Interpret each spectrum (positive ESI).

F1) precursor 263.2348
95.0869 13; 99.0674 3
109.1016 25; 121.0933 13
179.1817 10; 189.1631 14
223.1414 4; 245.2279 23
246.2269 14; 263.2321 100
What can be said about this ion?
Candidate ion formulas, none certain: C18H31O+, score 0.90. Under C18H31O+: fragment formulas: 245.2279 C18H29+, 189.1631 C14H21+, 109.1016 C8H13+, 95.0869 C7H11+. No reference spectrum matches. Observed at 405 s.

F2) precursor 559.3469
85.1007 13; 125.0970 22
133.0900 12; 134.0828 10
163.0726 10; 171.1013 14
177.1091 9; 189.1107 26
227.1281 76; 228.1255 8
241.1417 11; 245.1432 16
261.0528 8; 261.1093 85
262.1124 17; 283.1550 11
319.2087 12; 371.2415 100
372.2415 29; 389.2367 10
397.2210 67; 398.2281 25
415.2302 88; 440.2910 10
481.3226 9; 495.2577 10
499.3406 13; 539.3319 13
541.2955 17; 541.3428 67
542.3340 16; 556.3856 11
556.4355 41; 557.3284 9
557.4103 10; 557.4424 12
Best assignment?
Tentative composition C29H51O10+. Observed at 380 s.
Fragment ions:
- m/z 85.1007 C6H13+
- m/z 125.0970 C8H13O+
- m/z 171.1013 C9H15O3+
- m/z 189.1107 C9H17O4+
- m/z 227.1281 C12H19O4+
- m/z 241.1417 C13H21O4+
- m/z 261.1093 C15H17O4+
- m/z 283.1550 C15H23O5+
- m/z 319.2087 C16H31O6+
- m/z 371.2415 C20H35O6+
- m/z 397.2210 C21H33O7+
- m/z 415.2302 C21H35O8+
- m/z 541.3428 C29H49O9+ (loss of H2O)

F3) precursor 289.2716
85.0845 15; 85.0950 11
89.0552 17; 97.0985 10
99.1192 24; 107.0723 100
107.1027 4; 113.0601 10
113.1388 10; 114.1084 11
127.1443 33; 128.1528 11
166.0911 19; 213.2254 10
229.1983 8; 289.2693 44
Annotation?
Composition C17H37O3+; not identified further. A better scan would help confirm this. Some main peaks are unassigned, so the spectrum may be mixed. Observed at 399 s.

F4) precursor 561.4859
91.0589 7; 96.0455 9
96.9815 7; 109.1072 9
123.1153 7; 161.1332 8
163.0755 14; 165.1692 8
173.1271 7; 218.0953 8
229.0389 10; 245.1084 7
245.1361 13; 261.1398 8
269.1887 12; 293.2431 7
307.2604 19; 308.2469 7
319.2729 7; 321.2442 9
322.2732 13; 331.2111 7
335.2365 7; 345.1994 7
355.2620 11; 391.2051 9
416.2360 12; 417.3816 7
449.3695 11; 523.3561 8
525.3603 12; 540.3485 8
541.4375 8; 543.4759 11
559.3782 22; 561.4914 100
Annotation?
Tentative composition C36H65O4+. This spectrum alone may not be enough to confirm it. Observed at 364 s.

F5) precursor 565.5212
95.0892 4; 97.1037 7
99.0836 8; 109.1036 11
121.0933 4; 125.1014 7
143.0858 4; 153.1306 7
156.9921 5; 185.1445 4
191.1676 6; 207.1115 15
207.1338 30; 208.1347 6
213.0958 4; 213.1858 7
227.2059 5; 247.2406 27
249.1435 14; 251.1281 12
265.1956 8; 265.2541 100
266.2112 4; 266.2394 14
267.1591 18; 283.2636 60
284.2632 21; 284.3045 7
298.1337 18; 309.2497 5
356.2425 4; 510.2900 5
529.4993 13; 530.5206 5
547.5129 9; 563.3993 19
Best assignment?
Tentative composition C36H69O4+. Observed at 464 s.
Fragment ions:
- m/z 143.0858 C11H11+
- m/z 213.1858 C13H25O2+
- m/z 247.2406 C18H31+
- m/z 265.2541 C18H33O+
- m/z 283.2636 C18H35O2+
- m/z 529.4993 C36H65O2+ (loss of 2 H2O)
- m/z 547.5129 C36H67O3+ (loss of H2O)

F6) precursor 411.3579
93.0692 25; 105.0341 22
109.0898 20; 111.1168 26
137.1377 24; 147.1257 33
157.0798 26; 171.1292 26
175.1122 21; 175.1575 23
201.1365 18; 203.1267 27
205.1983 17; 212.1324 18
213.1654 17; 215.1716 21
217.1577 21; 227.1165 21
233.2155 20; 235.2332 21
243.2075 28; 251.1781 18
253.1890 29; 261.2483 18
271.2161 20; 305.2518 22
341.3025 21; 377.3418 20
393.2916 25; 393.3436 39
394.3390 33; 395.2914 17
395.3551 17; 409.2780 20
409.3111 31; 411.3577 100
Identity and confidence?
Tentative composition C24H47N2O3+. Another ion of the same compound would help confirm this. Observed at 451 s.

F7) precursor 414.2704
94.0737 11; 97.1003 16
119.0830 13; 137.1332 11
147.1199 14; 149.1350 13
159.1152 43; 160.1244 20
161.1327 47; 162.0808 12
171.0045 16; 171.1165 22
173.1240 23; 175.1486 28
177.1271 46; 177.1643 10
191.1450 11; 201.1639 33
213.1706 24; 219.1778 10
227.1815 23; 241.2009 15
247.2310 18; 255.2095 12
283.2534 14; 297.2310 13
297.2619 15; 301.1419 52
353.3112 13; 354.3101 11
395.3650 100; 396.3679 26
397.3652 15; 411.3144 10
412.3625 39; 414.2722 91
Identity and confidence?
Tentative composition C24H38NaO4+. The selected precursor is its M+1 isotope peak. Observed at 504 s.

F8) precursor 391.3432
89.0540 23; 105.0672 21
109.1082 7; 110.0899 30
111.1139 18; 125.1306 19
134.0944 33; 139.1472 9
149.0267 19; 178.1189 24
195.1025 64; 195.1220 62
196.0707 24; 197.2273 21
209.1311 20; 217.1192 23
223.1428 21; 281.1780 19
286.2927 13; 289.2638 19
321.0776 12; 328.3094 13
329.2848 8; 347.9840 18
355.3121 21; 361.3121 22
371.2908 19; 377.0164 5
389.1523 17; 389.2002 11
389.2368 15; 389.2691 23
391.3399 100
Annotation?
Low-mass fragments fit 139.1472 C10H19+, 125.1306 C9H17+. No formula scored well. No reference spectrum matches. Observed at 442 s.

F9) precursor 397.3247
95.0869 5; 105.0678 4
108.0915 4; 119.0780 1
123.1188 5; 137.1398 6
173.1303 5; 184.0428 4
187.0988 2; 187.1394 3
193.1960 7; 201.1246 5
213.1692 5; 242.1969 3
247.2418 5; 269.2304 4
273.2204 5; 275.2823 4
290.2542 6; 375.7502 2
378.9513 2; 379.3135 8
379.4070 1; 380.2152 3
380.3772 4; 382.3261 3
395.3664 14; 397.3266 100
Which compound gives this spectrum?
Losses from the precursor: H2O to 379.3135. Low-mass fragments fit 95.0869 C7H11+. No formula scored well. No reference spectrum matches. Observed at 481 s.

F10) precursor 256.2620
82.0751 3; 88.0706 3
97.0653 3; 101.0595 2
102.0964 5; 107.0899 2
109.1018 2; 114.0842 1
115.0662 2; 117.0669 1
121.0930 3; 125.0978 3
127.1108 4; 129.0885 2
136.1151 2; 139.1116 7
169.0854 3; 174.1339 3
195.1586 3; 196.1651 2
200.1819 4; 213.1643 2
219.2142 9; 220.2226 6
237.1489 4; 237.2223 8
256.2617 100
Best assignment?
No formula scored well. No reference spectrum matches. Observed at 426 s.

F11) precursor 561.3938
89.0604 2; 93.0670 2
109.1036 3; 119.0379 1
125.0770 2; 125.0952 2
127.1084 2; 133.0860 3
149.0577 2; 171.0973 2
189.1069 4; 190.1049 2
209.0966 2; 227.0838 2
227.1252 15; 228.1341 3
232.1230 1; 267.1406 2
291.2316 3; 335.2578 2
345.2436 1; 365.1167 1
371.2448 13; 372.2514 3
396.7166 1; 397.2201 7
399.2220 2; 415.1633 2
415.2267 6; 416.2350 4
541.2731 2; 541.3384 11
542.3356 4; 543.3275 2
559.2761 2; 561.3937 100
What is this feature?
Low-mass fragments fit 89.0604 C4H9O2+. No formula scored well. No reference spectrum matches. Observed at 378 s.

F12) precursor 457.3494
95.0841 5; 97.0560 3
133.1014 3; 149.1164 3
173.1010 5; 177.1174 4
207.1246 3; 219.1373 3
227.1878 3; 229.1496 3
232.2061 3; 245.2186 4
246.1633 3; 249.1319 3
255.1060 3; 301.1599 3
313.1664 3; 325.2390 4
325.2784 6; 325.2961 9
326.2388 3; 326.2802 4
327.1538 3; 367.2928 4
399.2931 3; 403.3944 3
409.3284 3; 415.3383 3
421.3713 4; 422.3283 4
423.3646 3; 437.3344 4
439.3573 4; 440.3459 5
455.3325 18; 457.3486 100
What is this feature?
Losses from the precursor: H2S to 423.3646, HCl to 421.3713, C2H2O to 415.3383. Low-mass fragments fit 149.1164 C7H17O3+. No formula scored well. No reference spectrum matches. Observed at 429 s.

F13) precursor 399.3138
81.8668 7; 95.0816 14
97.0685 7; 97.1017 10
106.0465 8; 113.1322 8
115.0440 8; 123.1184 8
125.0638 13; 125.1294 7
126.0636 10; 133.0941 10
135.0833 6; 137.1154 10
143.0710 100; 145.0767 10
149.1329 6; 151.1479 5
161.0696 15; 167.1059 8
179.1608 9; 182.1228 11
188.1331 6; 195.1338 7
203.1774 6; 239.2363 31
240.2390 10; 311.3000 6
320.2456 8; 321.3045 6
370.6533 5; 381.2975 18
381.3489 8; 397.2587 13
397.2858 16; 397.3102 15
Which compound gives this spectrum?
Tentative composition C23H43O5+. A better scan would help confirm this. Observed at 460 s.
Fragment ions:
- m/z 97.1017 C7H13+
- m/z 113.1322 C8H17+
- m/z 123.1184 C9H15+
- m/z 143.0710 C7H11O3+
- m/z 149.1329 C11H17+
- m/z 151.1479 C11H19+
- m/z 167.1059 C10H15O2+
- m/z 203.1774 C15H23+
- m/z 239.2363 C16H31O+
- m/z 381.2975 C23H41O4+ (loss of H2O)

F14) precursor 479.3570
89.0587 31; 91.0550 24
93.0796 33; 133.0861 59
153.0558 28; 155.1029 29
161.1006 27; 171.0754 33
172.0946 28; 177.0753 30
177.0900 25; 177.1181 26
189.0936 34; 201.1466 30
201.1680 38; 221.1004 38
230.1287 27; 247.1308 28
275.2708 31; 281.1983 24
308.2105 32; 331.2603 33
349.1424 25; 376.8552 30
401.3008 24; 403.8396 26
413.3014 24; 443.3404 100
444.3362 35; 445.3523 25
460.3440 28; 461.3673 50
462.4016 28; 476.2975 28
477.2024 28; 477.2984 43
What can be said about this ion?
Losses from the precursor: 2 H2O to 443.3404. Low-mass fragments fit 89.0587 C4H9O2+. Often a marker: 89.0587 (polyethylene glycol unit); isomers are possible. No formula scored well. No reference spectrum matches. Observed at 439 s.

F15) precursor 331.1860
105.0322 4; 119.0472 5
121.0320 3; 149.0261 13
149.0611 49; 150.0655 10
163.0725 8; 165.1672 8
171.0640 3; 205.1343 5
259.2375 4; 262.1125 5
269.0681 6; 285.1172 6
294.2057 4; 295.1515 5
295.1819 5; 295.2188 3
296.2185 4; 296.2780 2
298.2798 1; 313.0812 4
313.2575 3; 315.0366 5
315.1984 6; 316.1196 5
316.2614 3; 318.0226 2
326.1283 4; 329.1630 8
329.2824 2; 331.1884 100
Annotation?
Composition C18H28NaO4+; not identified further. Another ion of the same compound would help confirm this. Observed at 347 s.

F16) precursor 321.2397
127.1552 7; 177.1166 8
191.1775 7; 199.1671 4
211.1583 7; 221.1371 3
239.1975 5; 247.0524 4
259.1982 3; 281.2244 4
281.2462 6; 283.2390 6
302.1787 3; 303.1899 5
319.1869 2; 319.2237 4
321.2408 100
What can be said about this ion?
Composition C18H34NaO3+; not identified further. Another ion of the same compound would help confirm this. Observed at 406 s.

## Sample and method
Source given for the study: environmental samples
Mass spectrometer: maXis
This injection: setting: semi-arid steppe facility; method: reverse phase C18, positive ESI, maXis II; treatment: cadaver decomposition; material: soil swab near human cadaver
Project: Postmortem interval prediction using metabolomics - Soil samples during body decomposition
